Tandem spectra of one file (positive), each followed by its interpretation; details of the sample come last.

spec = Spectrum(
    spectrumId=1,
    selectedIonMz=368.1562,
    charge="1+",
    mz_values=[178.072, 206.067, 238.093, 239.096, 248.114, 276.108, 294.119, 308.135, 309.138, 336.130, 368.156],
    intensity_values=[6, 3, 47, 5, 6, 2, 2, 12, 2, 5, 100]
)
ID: Best ion formula, uncertain: C15H22N5O6+. (p = 0.61). tR 191 s.
Peaks:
- 178.072 C7H8N5O+
- 206.067 C8H8N5O2+
- 238.093 C9H12N5O3+
- 248.114 C11H14N5O2+
- 276.108 C12H14N5O3+ loss of C3H8O3
- 294.119 C12H16N5O4+ loss of C3H6O2
- 308.135 C13H18N5O4+ loss of C2H4O2
- 336.130 C14H18N5O5+ loss of CH4O
- 368.156 precursor

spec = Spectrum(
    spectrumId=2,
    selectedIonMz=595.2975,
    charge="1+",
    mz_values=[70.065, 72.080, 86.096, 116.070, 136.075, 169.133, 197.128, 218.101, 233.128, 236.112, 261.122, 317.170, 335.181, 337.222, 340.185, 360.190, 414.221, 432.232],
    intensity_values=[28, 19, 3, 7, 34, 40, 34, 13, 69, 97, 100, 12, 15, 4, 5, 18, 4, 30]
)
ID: Ranked ion formulas (unconfirmed): C28H43N4O10+ (100% of fragment height). Small ions: 169.133 C9H17N2O+, 136.075 C8H10NO+, 116.070 C5H10NO2+, 72.080 C4H10N+, 70.065 C4H8N+. Possible markers: 136.075 (tyrosine immonium), 70.065 (proline immonium). tR 192 s.

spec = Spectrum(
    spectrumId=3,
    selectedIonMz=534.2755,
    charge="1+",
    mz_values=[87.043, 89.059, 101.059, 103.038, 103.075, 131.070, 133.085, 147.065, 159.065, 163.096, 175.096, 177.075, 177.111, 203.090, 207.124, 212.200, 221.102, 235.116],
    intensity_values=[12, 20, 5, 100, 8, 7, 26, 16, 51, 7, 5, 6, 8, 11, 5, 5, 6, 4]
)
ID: Ranked ion formulas (unconfirmed): C21H44NO14+ (94% of fragment height). The first would be C21H40O14 as [M+NH4]+. If C21H44NO14+: assigned ions: 235.116 C10H19O6+, 221.102 C9H17O6+, 212.200 C13H26NO+, 203.090 C9H15O5+, 177.111 C8H17O4+, 177.075 C7H13O5+, 175.096 C8H15O4+, 163.096 C7H15O4+, 159.065 C7H11O4+, 147.065 C6H11O4+, 133.085 C6H13O3+, 131.070 C6H11O3+, 103.075 C5H11O2+, 103.038 C4H7O3+, 101.059 C5H9O2+, 89.059 C4H9O2+, 87.043 C4H7O2+. tR 211 s.

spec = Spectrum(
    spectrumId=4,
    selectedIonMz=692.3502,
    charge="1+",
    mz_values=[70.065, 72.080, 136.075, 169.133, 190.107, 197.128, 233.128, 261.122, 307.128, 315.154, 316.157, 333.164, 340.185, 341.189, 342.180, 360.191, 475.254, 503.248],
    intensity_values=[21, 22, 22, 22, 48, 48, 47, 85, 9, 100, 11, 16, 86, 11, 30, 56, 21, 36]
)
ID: Ranked ion formulas (unconfirmed): C33H50N5O11+ (100% of fragment height). Small ions: 169.133 C9H17N2O+, 136.075 C8H10NO+, 72.080 C4H10N+, 70.065 C4H8N+. Possible markers: 136.075 (tyrosine immonium), 70.065 (proline immonium). tR 214 s.

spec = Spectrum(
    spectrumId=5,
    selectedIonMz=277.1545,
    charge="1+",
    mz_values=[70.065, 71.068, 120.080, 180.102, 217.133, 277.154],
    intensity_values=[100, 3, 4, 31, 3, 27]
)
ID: [M+H]+ of C15H20N2O3; probably COC(=O)C(Cc1ccccc1)NC(=O)C1CCCN1 or a near isomer. Likely class: Carboxylic acids and derivatives. (p = 0.74). tR 216 s.
Peaks:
- 70.065 C4H8N+
- 120.080 C8H10N+
- 180.102 C10H14NO2+ loss of C5H7NO
- 277.154 precursor
Ranked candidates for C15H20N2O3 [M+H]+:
- 74% COC(=O)C(Cc1ccccc1)NC(=O)C1CCCN1
- 26% something else

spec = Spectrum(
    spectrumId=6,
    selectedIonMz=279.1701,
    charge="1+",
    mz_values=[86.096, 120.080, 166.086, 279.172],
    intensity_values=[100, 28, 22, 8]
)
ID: [M+H]+ of C15H22N2O3; a weak lead is H-Leu-Phe-OH, CC(C)CC(N)C(=O)NC(Cc1ccccc1)C(=O)O or something close to it. Likely class: Carboxylic acids and derivatives. (p = 0.53). tR 217 s.
Peaks:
- 86.096 C5H12N+
- 120.080 C8H10N+
- 166.086 C9H12NO2+
- 279.172 precursor
Ranked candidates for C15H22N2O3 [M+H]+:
- 53% H-Leu-Phe-OH, CC(C)CC(N)C(=O)NC(Cc1ccccc1)C(=O)O
- 6% H-Ile-Phe, CCC(C)C(N)C(=O)NC(Cc1ccccc1)C(=O)O
- 41% something else

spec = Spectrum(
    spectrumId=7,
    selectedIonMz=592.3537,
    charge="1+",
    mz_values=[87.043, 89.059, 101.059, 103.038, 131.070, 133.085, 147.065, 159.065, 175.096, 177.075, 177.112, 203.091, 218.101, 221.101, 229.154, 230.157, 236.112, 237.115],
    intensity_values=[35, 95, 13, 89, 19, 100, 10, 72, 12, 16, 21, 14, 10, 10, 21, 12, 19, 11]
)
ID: Small ions: 159.065 C7H11O4+, 133.085 C6H13O3+, 131.070 C6H11O3+, 103.038 C4H7O3+, 101.059 C5H9O2+, 89.059 C4H9O2+, 87.043 C4H7O2+. Possible markers: 133.085 (polyethylene glycol unit), 89.059 (polyethylene glycol unit). tR 218 s.

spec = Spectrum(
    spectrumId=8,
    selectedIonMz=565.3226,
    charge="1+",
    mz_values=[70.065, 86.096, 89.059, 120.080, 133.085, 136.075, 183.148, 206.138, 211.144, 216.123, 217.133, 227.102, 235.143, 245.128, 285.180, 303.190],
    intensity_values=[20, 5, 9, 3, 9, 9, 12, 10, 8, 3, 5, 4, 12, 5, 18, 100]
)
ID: Ranked ion formulas (unconfirmed): C28H45N4O8+ (91% of fragment height). The first would be C28H44N4O8 as [M+H]+. If C28H45N4O8+: peaks explained: 303.190 C14H27N2O5+, 285.180 C14H25N2O4+, 245.128 C14H17N2O2+, 235.143 C13H19N2O2+, 227.102 C10H15N2O4+, 217.133 C13H17N2O+, 211.144 C11H19N2O2+, 206.138 C9H20NO4+, 183.148 C10H19N2O+, 136.075 C8H10NO+, 86.096 C5H12N+, 70.065 C4H8N+. tR 222 s.

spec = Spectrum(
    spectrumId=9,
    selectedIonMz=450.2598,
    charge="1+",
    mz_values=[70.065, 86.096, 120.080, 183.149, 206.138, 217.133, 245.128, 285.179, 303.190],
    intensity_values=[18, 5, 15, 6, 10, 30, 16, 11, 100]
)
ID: Best ion formula, uncertain: C23H36N3O6+. (p = 0.82). tR 234 s.
Peaks:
- 70.065 C4H8N+
- 86.096 C5H12N+
- 120.080 C8H10N+
- 183.149 C10H19N2O+
- 206.138 C9H20NO4+
- 217.133 C13H17N2O+
- 245.128 C14H17N2O2+
- 285.179 C14H25N2O4+
- 303.190 C14H27N2O5+

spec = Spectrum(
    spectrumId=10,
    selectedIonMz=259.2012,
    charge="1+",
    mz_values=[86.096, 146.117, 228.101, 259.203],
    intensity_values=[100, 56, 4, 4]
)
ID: [M+H]+ of C13H26N2O3; a weak lead is Leu-leu-ome, COC(=O)C(CC(C)C)NC(=O)C(N)CC(C)C or something close to it. Likely class: Carboxylic acids and derivatives. (p = 0.52). tR 252 s.
Peaks:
- 86.096 C5H12N+
- 146.117 C7H16NO2+
- 259.203 precursor
Ranked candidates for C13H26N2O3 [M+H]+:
- 52% Leu-leu-ome, COC(=O)C(CC(C)C)NC(=O)C(N)CC(C)C
- 48% something else

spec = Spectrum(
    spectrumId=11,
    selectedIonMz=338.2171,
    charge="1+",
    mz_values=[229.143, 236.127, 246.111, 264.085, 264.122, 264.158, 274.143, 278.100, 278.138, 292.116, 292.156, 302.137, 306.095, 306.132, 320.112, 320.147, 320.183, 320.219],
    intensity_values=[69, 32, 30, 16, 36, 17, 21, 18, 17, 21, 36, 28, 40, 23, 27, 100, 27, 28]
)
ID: Not annotated. tR 271 s.

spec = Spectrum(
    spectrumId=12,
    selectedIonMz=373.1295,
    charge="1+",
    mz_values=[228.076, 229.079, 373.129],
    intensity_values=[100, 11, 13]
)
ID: [M+H]+ of C21H16N4O3; probably Alantrypinone, CC12NC(=O)C(CC13C(=O)Nc1ccccc13)n1c2nc2ccccc2c1=O or a near isomer. (p = 0.72). tR 286 s.
Peaks:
- 228.076 C12H10N3O2+
- 373.129 precursor
Ranked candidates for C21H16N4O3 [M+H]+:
- 20% Alantrypinone, CC12NC(=O)C(CC13C(=O)Nc1ccccc13)n1c2nc2ccccc2c1=O
- 80% something else

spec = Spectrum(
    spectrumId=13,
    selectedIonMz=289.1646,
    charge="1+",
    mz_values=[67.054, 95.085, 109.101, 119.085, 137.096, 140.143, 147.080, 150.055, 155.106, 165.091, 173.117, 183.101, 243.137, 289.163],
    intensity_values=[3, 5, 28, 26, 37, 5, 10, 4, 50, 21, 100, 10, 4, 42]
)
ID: Ion C14H25O6+, likely [M+H]+ of C14H24O6; structure open. (p = 0.85). tR 287 s.
Peaks:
- 95.085 C7H11+
- 109.101 C8H13+
- 119.085 C9H11+
- 137.096 C9H13O+
- 147.080 C10H11O+
- 155.106 C9H15O2+
- 173.117 C9H17O3+
- 183.101 C10H15O3+
- 289.163 precursor

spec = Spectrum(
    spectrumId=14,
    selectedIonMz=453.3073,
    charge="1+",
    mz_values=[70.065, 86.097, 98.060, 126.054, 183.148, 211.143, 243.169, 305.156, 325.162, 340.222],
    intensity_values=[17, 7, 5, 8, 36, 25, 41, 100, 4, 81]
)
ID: Ion C23H41N4O5+, likely [M+H]+ of C23H40N4O5; structure open. (p = 0.79). tR 287 s.
Peaks:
- 70.065 C4H8N+
- 86.097 C5H12N+
- 98.060 C5H8NO+
- 126.054 C6H8NO2+
- 183.148 C10H19N2O+
- 211.143 C11H19N2O2+
- 243.169 C12H23N2O3+
- 340.222 C17H30N3O4+
Ranked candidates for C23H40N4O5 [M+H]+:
- 9% CCC(C)C(N)C(=O)N1CCCC1C(=O)N1CCCC1C(=O)NC(CC(C)C)C(=O)OC (in silico)
- 5% COC(=O)C(CC(C)C)NC(=O)C1CCCN1C(=O)C1CCCN1C(=O)C(N)CC(C)C (in silico)
- 86% something else

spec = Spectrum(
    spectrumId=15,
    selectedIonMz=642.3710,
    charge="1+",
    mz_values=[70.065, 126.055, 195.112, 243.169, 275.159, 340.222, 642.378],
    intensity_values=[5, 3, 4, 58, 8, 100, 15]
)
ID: Unassigned. tR 289 s.

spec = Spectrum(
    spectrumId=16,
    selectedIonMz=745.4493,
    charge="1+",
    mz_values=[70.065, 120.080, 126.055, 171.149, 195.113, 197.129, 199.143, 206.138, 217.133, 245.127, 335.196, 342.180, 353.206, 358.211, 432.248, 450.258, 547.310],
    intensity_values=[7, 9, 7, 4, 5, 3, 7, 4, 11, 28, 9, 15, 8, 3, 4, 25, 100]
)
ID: Small ions: 120.080 C8H10N+, 70.065 C4H8N+. tR 306 s.

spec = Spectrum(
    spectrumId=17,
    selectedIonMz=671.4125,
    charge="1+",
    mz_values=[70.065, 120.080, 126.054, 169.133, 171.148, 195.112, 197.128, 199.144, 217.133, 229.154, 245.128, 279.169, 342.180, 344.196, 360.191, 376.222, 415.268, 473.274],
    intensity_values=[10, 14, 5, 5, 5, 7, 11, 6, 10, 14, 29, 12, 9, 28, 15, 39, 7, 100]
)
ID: [M+H]+ of C35H54N6O7; a weak lead is CC(C)CC(NC(=O)C(Cc1ccccc1)NC(=O)C1CCCN1C(=O)C1CCCN1C(=O)C(NC(=O)C(N)C(C)C)C(C)C)C(=O)O or something close to it. Likely class: Polypeptides. (p = 0.55). tR 312 s.
Peaks:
- 70.065 C4H8N+
- 120.080 C8H10N+
- 126.054 C6H8NO2+
- 169.133 C9H17N2O+
- 171.148 C9H19N2O+
- 195.112 C10H15N2O2+
- 197.128 C10H17N2O2+
- 199.144 C10H19N2O2+
- 217.133 C13H17N2O+
- 229.154 C11H21N2O3+
- 245.128 C14H17N2O2+
- 279.169 C15H23N2O3+
- 342.180 C19H24N3O3+
- 344.196 C19H26N3O3+
- 360.191 C19H26N3O4+
- 376.222 C20H30N3O4+
- 473.274 C25H37N4O5+
Ranked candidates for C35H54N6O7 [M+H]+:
- 55% CC(C)CC(NC(=O)C(Cc1ccccc1)NC(=O)C1CCCN1C(=O)C1CCCN1C(=O)C(NC(=O)C(N)C(C)C)C(C)C)C(=O)O
- 5% CCC(C)C(NC(=O)C(Cc1ccccc1)NC(=O)C1CCCN1C(=O)C1CCCN1C(=O)C(NC(=O)C(N)C(C)C)C(C)C)C(=O)O (in silico)
- 40% something else

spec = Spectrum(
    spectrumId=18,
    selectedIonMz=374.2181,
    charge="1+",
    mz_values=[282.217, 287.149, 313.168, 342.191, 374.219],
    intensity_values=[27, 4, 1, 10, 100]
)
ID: Losses from the precursor: CH4O to 342.191. tR 313 s.

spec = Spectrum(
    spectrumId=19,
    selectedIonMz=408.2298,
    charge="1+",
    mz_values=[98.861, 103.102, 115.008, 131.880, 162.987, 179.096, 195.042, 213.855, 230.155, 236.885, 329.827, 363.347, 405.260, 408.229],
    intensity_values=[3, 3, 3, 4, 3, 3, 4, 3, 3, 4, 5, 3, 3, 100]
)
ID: Best ion formula, uncertain: C23H35ClNO3+. A better scan would help confirm this. tR 322 s.

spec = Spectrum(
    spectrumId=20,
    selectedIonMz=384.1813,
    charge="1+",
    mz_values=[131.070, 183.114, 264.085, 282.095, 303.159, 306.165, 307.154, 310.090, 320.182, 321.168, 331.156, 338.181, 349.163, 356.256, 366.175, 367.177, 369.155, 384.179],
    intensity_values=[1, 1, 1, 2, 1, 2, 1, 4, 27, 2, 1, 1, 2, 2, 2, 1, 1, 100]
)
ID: Best ion formula, uncertain: C17H31NNaO5S+. Another ion of the same compound would help confirm this. (p = 0.79). tR 330 s.
Peaks:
- 131.070 C6H11O3+
- 303.159 C13H28NaO4S+ loss of C4H3NO
- 306.165 C15H25NNaO4+ loss of C2H6OS
- 320.182 C16H27NNaO4+ loss of CH4OS
- 331.156 C16H27O5S+ loss of CH4NNa
- 384.179 precursor

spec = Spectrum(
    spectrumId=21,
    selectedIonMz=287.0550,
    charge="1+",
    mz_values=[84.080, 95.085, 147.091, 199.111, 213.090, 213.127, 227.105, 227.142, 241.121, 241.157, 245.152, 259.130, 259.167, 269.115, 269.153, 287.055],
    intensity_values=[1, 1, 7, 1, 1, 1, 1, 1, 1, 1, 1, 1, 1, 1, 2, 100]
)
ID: Small ions: 84.080 C5H10N+. tR 331 s.

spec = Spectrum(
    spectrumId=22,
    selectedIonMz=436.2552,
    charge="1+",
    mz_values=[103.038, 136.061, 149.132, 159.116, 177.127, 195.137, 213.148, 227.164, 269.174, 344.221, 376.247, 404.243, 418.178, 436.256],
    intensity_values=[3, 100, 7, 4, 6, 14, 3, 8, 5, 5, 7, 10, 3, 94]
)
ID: Ranked ion formulas (unconfirmed): C21H34N5O5+ (73% of fragment height). Small ions: 149.132 C11H17+, 136.061 C5H6N5+. Possible markers: 136.061 (protonated adenine). tR 332 s.

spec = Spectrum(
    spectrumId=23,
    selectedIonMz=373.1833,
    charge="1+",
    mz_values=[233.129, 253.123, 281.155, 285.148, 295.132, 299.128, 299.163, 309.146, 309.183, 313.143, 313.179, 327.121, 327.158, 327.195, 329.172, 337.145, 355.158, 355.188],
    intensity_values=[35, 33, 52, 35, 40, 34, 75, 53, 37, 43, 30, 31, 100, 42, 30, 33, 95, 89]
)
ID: Not annotated. tR 337 s.

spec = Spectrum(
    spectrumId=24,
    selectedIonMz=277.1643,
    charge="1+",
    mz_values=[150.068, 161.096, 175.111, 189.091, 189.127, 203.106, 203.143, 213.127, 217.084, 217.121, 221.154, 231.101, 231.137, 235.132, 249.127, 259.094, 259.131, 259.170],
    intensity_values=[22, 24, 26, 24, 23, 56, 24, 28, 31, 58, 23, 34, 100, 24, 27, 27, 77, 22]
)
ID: Best ion formula, uncertain: C13H25O6+. Another ion of the same compound would help confirm this. tR 338 s.

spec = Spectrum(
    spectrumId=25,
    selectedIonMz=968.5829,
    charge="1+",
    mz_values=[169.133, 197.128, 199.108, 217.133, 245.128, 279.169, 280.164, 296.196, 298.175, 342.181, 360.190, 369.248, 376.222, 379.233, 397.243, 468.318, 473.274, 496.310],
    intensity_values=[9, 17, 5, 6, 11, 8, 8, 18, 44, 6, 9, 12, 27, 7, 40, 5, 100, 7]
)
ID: [M+H]+ of C49H77N9O11; a weak lead is CC(C)CC(NC(=O)C(Cc1ccccc1)NC(=O)C1CCCN1C(=O)C1CCCN1C(=O)C(NC(=O)C(NC(=O)C(NC(=O)C1CCCN1C(=O)C(N)C(C)O)C(C)C)C(C)C)C(C)C)C(=O)O or something close to it. Likely class: Polypeptides. (p = 0.51). tR 347 s.
Peaks:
- 169.133 C9H17N2O+
- 197.128 C10H17N2O2+
- 199.108 C9H15N2O3+
- 217.133 C13H17N2O+
- 245.128 C14H17N2O2+
- 279.169 C15H23N2O3+
- 280.164 C14H22N3O3+
- 296.196 C15H26N3O3+
- 298.175 C14H24N3O4+
- 342.181 C19H24N3O3+
- 360.190 C19H26N3O4+
- 376.222 C20H30N3O4+
Ranked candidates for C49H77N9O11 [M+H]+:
- 29% CC(C)CC(NC(=O)C(Cc1ccccc1)NC(=O)C1CCCN1C(=O)C1CCCN1C(=O)C(NC(=O)C(NC(=O)C(NC(=O)C1CCCN1C(=O)C(N)C(C)O)C(C)C)C(C)C)C(C)C)C(=O)O
- 71% something else

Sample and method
Source given for the study: environmental samples
MS platform: LTQ Orbitrap Elite
Preparation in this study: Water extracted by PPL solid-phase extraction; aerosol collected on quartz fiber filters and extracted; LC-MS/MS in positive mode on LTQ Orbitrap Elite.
Latitude and longitude as deposited: 32.58 N, 117.13 W
Site: Imperial Beach
Method: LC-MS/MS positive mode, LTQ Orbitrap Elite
Material: seawater or river water
Extract: PPL solid-phase extraction
Setting: surf zone
Title: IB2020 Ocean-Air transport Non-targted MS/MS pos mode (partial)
